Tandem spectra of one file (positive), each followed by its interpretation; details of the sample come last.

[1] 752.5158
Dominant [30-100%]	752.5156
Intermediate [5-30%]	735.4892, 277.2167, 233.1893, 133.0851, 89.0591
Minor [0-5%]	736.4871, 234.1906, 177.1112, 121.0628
Tentatively CC(C)(C)CC(C)(C)c1ccc(OCCOCCOCCOCCOCCOCCOCCOCCOCCOCCOCCOCCO)cc1 or a related isomer (C38H70O13, [M+NH4]+). Observed at 14.3 min.
Peak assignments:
- 89.0591 C4H9O2+
- 121.0628 C8H9O+
- 133.0851 C6H13O3+
- 177.1112 C8H17O4+
- 233.1893 C16H25O+
- 277.2167 C18H29O2+
- 735.4892 C38H71O13+
- 752.5156 precursor
Ranked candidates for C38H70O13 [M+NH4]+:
- CC(C)(C)CC(C)(C)c1ccc(OCCOCCOCCOCCOCCOCCOCCOCCOCCOCCOCCOCCO)cc1 0.47
- CCCCCCCCc1ccc(OCCOCCOCCOCCOCCOCCOCCOCCOCCOCCOCCOCCO)cc1 0.12
- something else 0.41

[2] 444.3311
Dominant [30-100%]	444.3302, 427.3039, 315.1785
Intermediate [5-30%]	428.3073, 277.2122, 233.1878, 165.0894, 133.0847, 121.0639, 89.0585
Likely CC(C)(C)CC(C)(C)c1ccc(OCCOCCOCCOCCOCCO)cc1 (C24H42O6, [M+NH4]+). Class: Benzene and substituted derivatives. Observed at 14.3 min.
Peak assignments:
- 121.0639 C8H9O+
- 165.0894 C10H13O2+
- 233.1878 C16H25O+ (*CCOc1ccc(C(C)(C)CC(C)(C)C)cc1)
- 315.1785 C16H27O6+ (*c1ccc(OCCOCCOCCOCCOCCO)cc1)
- 427.3039 C24H43O6+
- 444.3302 precursor
Ranked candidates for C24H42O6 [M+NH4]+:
- CC(C)(C)CC(C)(C)c1ccc(OCCOCCOCCOCCOCCO)cc1 0.75
- CCCCCC(C)(C)c1ccc(OCCOCCOCCOCCOCCO)cc1 0.05
- something else 0.20

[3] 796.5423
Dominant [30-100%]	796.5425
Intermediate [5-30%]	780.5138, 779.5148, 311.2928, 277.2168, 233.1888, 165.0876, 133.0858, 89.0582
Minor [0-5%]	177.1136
Likely Triton X-100.13, CC(C)(C)CC(C)(C)c1ccc(OCCOCCOCCOCCOCCOCCOCCOCCOCCOCCOCCOCCOCCO)cc1 (C40H74O14, [M+NH4]+). Observed at 14.3 min.
Peak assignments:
- 89.0582 C4H9O2+ (*CCOCCO)
- 133.0858 C6H13O3+ (*CCOCCOCCO)
- 233.1888 C16H25O+ (*CCOc1ccc(C(C)(C)CC(C)(C)C)cc1)
- 277.2168 C18H29O2+ (*CCOCCOc1ccc(C(C)(C)CC(C)(C)C)cc1)
- 311.2928 C20H39O2+
- 779.5148 C40H75O14+
- 796.5425 precursor
Ranked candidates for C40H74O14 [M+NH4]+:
- Triton X-100.13, CC(C)(C)CC(C)(C)c1ccc(OCCOCCOCCOCCOCCOCCOCCOCCOCCOCCOCCOCCOCCO)cc1 0.70
- something else 0.30

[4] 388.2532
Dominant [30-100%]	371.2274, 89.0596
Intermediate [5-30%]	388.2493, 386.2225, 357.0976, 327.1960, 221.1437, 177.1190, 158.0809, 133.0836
Tentatively Octaethylene glycol, OCCOCCOCCOCCOCCOCCOCCOCCO or a related isomer (C16H34O9, [M+NH4]+). A better scan would help confirm this. Observed at 14.4 min.
Peak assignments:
- 89.0596 C4H9O2+
- 158.0809 C7H12NO3+
- 371.2274 C16H35O9+
- 388.2493 precursor
Ranked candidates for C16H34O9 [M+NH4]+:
- Octaethylene glycol, OCCOCCOCCOCCOCCOCCOCCOCCO 0.27
- something else 0.73

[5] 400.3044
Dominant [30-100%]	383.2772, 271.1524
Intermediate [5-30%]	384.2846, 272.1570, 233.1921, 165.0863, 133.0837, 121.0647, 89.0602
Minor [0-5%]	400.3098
Tentatively Triton X-45(n=4), CC(C)(C)CC(C)(C)c1ccc(OCCOCCOCCOCCO)cc1 (C22H38O5, [M+NH4]+). Class: Benzene and substituted derivatives. Observed at 14.4 min.
Peak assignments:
- 121.0647 C8H9O+
- 271.1524 C14H23O5+
- 383.2772 C22H39O5+
Ranked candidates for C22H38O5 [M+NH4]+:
- Triton X-45(n=4), CC(C)(C)CC(C)(C)c1ccc(OCCOCCOCCOCCO)cc1 0.67
- CCCCCC(C)(C)c1ccc(OCCOCCOCCOCCO)cc1 0.03
- something else 0.30

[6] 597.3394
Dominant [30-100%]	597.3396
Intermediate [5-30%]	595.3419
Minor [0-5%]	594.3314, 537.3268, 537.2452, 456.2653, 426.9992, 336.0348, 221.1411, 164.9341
Ion formula C30H54KO9+; adduct and structure open. Another ion of the same compound would help confirm this. Observed at 14.4 min.

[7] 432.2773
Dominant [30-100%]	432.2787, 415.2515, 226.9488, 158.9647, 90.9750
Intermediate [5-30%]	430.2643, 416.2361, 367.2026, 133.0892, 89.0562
Best ion formula, uncertain: C18H42NO10+. This spectrum alone may not be enough to confirm it. Some main peaks are unassigned, so the spectrum may be mixed. Observed at 14.4 min.

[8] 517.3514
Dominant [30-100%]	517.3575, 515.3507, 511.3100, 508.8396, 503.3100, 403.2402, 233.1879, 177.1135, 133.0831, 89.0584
Low-mass fragments fit 89.0584 C4H9O2+. Observed at 14.5 min.

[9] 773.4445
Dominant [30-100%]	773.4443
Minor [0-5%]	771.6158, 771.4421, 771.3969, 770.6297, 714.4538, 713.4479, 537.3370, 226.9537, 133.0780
Best ion formula, uncertain: C41H66NaO12+. A better scan would help confirm this. Observed at 14.5 min.

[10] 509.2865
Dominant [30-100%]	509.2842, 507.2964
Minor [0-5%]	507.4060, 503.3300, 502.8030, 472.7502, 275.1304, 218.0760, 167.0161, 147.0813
Ion formula C26H46KO7+; adduct and structure open. Another ion of the same compound would help confirm this. Observed at 14.5 min.

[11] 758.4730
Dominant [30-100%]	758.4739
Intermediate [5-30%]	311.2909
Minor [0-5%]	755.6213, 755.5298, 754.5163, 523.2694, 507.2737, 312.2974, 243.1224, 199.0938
Best ion formula, uncertain: C32H72NO18+. Another ion of the same compound would help confirm this. Observed at 14.5 min.

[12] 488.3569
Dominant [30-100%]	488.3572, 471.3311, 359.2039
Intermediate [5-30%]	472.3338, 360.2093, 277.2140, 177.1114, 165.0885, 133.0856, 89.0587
Likely CC(C)(C)CC(C)(C)c1ccc(OCCOCCOCCOCCOCCOCCO)cc1 (C26H46O7, [M+NH4]+). Observed at 14.5 min.
Peak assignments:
- 359.2039 C18H31O7+ (*c1ccc(OCCOCCOCCOCCOCCOCCO)cc1)
- 471.3311 C26H47O7+
- 488.3572 precursor
Ranked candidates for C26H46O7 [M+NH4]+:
- CC(C)(C)CC(C)(C)c1ccc(OCCOCCOCCOCCOCCOCCO)cc1 0.77
- something else 0.23

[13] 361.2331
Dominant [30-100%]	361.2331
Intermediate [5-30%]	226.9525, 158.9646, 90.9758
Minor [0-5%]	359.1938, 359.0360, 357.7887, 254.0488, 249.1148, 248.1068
Best ion formula, uncertain: C20H34NaO4+. A better scan would help confirm this. Observed at 14.5 min.

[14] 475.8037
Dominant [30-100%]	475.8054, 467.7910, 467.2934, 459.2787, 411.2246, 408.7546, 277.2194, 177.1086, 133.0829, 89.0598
Low-mass fragments fit 89.0598 C4H9O2+. Observed at 14.5 min.

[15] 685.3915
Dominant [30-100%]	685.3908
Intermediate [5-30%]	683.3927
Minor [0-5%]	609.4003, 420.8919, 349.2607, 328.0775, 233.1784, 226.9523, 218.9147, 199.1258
Best ion formula, uncertain: C34H62KO11+. Another ion of the same compound would help confirm this. Observed at 14.6 min.

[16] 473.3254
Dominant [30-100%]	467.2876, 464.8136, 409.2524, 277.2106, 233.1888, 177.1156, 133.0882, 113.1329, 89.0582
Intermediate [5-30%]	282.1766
Low-mass fragments fit 113.1329 C8H17+, 89.0582 C4H9O2+. Observed at 14.6 min.

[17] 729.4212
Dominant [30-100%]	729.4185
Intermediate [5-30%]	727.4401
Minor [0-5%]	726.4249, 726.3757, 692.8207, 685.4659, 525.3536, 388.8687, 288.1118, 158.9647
Best ion formula, uncertain: C39H62NaO11+. A better scan would help confirm this. Observed at 14.6 min.

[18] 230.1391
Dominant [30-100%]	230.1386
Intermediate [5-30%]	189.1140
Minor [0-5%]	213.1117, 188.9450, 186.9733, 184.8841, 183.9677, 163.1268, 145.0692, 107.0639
Ion formula C12H16N5+; adduct and structure open. A better scan would help confirm this. Observed at 14.6 min.

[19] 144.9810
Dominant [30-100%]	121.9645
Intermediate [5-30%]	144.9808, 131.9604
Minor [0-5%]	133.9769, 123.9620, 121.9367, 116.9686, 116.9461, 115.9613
Likely inorganic or metal-containing ion. Observed at 14.7 min.

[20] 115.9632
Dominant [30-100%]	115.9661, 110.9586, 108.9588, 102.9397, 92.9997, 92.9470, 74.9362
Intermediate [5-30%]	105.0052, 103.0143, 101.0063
Likely inorganic or metal-containing ion. Observed at 14.7 min.

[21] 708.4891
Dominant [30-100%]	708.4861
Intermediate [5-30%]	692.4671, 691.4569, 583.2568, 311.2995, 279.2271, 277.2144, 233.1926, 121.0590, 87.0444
Ion formula C36H70NO12+; adduct and structure open. A better scan would help confirm this. Observed at 14.7 min.

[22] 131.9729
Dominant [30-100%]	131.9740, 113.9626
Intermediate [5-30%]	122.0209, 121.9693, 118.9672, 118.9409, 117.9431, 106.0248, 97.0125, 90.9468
Likely inorganic or metal-containing ion. A better scan would help confirm this. Observed at 14.7 min.

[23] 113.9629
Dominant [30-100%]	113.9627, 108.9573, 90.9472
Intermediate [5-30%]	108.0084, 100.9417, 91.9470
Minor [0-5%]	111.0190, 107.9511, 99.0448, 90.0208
Likely inorganic or metal-containing ion. Observed at 14.8 min.

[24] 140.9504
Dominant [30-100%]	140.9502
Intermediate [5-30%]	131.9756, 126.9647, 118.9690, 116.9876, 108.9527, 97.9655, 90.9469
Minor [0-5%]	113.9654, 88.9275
Likely inorganic or metal-containing ion. A better scan would help confirm this. Observed at 14.8 min.

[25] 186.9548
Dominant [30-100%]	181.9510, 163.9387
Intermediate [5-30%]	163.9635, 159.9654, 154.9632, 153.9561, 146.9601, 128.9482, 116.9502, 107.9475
Likely inorganic or metal-containing ion. A better scan would help confirm this. Observed at 14.8 min.

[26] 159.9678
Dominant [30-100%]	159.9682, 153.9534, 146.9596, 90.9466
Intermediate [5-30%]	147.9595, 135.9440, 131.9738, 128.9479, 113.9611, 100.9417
Likely inorganic or metal-containing ion. Observed at 14.8 min.

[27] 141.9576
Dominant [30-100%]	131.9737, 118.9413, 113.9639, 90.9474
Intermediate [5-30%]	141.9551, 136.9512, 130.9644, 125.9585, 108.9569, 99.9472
Likely inorganic or metal-containing ion. Observed at 14.9 min.

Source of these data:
Sample origin: Citrus sinensis
Instrument: maXis 4G
Material: leaf
Extract: ethanol (100%)
Study: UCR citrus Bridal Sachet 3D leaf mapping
